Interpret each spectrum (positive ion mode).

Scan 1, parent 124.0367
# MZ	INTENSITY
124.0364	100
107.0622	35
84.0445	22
Tentative composition C4H7NNaO2+. Elutes at 455 s.

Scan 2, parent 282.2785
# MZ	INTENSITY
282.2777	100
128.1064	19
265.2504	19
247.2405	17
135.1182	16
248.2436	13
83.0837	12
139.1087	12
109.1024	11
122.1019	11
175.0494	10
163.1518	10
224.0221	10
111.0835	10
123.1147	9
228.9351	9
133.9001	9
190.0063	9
Composition C18H36NO+; not identified further. Elutes at 382 s.

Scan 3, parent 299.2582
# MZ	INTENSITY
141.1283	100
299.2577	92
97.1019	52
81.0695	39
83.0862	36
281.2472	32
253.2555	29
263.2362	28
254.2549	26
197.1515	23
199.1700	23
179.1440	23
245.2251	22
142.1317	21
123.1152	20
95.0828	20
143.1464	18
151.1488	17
Composition C18H35O3+; not identified further. This scan alone may not settle the call. Elutes at 337 s.

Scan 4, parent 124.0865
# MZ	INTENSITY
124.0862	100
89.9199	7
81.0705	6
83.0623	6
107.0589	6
Composition C6H10N3+; not identified further. Elutes at 529 s.

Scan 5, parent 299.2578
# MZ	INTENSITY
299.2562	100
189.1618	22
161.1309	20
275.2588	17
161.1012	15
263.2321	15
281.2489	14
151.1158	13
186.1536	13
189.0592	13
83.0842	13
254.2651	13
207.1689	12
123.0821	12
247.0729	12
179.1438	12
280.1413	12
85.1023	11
Composition C18H35O3+; not identified further. Much of the strong signal is not assigned to this ion. Elutes at 334 s.

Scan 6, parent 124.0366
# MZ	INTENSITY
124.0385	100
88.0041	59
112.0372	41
Tentative composition C4H7NNaO2+. This scan alone may not settle the call. Elutes at 472 s.

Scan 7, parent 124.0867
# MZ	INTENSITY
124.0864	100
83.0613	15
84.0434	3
Tentative composition C6H10N3+. This scan alone may not settle the call. Elutes at 500 s.

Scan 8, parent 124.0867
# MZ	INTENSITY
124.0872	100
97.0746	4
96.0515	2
Composition C6H10N3+; not identified further. This scan alone may not settle the call. Elutes at 504 s.

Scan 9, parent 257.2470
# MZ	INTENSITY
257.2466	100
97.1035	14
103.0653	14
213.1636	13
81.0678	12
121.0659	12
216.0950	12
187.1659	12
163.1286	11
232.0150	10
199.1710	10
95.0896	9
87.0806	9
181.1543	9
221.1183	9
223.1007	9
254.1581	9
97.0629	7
Composition C16H33O2+; not identified further. This scan alone may not settle the call. Elutes at 409 s.

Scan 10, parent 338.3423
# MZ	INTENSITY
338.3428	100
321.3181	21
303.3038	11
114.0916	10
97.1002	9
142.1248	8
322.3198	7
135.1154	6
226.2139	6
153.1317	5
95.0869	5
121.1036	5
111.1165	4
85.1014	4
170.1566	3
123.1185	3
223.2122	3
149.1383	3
Composition C22H44NO+; not identified further. Elutes at 469 s.

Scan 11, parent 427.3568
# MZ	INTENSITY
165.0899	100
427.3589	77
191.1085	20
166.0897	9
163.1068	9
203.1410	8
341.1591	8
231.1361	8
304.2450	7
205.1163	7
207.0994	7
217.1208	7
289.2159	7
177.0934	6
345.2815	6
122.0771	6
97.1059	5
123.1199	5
Formula candidates: C29H47O2+ 0.87. Under C29H47O2+: peaks explained: 289.2159 C19H29O2+, 231.1361 C15H19O2+, 217.1208 C14H17O2+, 203.1410 C14H19O+, 165.0899 C10H13O2+. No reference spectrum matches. Elutes at 400 s.

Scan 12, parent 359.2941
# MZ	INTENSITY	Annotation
359.2929	100	precursor
341.2843	16	C24H37O+
195.1380	16	C12H19O2+
163.1476	13	C12H19+
149.1319	13	C11H17+
323.2706	12	C24H35+
249.1821	12
177.1629	10	C13H21+
263.2002	9	C17H27O2+
209.1547	9
81.0694	8	C6H9+
109.1006	8	C8H13+
95.0855	8	C7H11+
121.1013	8	C9H13+
135.1153	7	C10H15+
181.1241	7
245.2242	6	C18H29+
151.1125	6
Tentatively Lithocholic acid, CC(CCC(=O)O)C1CCC2C3CCC4CC(O)CCC4(C)C3CCC12C (C24H40O3, [M+H-H2O]+). (p = 0.52). Elutes at 312 s.
Ranked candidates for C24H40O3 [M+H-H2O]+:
- Lithocholic acid, CC(CCC(=O)O)C1CCC2C3CCC4CC(O)CCC4(C)C3CCC12C, p=52%
- CC(CCC(=O)O)C1CCC2C3CCC4(O)CCCCC4(C)C3CCC12C, p=4%
- CC(CCC(=O)O)C1CCC2C3CCC4CCCC(O)C4(C)C3CCC12C, p=4%
- other, p=40%

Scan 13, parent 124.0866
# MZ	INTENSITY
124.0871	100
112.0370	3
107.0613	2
Tentative composition C6H10N3+. This scan alone may not settle the call. Elutes at 504 s.

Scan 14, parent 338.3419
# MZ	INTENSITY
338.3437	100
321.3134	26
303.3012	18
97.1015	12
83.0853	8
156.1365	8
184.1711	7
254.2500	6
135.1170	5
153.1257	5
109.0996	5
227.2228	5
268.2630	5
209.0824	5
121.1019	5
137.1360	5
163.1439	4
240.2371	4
Mass differences fit NH3 to 321.3134. Small ions: 135.1170 C10H15+, 97.1015 C7H13+, 83.0853 C6H11+. No formula scored well. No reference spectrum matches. Elutes at 469 s.

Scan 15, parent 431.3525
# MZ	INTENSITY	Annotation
151.0757	100	C9H11O2+
413.3374	34	C28H45O2+
431.3540	29	precursor
221.1174	21	C13H17O3+
152.0815	16
95.0835	12
123.0790	12	C8H11O+
191.1041	11
202.1087	10
188.0788	8
165.0988	8
223.1248	7
123.1017	7
172.0916	7
175.1101	7	C12H15O+
229.0076	7
132.0384	7
146.1110	7
Tentative composition C28H47O3+. (p = 0.88). Elutes at 348 s.

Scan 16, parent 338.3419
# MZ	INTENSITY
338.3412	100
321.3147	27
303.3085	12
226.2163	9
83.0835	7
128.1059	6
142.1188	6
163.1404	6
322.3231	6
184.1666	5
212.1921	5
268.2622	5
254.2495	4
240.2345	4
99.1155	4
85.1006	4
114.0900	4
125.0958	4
Probably FA 22:1 amide, C22H43NO, as [M+H]+. Elutes at 470 s.

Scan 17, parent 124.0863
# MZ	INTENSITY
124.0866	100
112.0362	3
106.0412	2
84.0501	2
Tentative composition C6H10N3+. Elutes at 522 s.

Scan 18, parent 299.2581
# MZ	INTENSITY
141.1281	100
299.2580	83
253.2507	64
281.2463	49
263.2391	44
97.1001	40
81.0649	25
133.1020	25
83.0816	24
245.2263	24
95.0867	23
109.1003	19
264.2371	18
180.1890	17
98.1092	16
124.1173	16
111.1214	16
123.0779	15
Composition C18H35O3+; not identified further. Elutes at 340 s.

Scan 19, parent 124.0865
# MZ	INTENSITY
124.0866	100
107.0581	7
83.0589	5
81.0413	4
Composition C6H10N3+; not identified further. This scan alone may not settle the call. Elutes at 510 s.

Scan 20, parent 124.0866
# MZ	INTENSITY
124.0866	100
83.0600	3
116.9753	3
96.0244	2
Composition C6H10N3+; not identified further. Elutes at 501 s.

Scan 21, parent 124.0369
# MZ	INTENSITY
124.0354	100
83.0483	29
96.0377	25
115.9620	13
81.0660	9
Tentative composition C4H7NNaO2+. This scan alone may not settle the call. Elutes at 485 s.

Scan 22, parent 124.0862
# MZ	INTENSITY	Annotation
124.0870	100	precursor
83.0607	4	C4H7N2+
98.0088	2
Composition C6H10N3+; not identified further. This scan alone may not settle the call. (p = 0.93). Elutes at 528 s.

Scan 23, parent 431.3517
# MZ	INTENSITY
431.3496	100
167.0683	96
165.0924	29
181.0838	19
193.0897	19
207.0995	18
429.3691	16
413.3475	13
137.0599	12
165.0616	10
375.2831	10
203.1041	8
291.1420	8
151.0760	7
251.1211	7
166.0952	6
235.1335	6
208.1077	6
Composition C28H47O3+; not identified further. This scan alone may not settle the call. Elutes at 529 s.

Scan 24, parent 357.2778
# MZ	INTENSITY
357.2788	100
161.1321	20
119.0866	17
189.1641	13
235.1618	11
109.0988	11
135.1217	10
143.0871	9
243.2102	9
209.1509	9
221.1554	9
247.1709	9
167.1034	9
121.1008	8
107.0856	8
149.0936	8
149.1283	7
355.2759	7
Composition C24H37O2+; not identified further. Elutes at 343 s.

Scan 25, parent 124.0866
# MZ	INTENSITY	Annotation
124.0865	100	precursor
83.0600	4	C4H7N2+
115.9620	3
Composition C6H10N3+; not identified further. This scan alone may not settle the call. (p = 0.97). Elutes at 511 s.

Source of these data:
Organism: Homo sapiens
Instrument: maXis
This injection: extract: methanol-water (1:1); clinical group: healthy; method: reverse phase C18, ESI positive, maXis II; material: feces
Data set: twin study
Keywords: fecal, NAFLD, twins
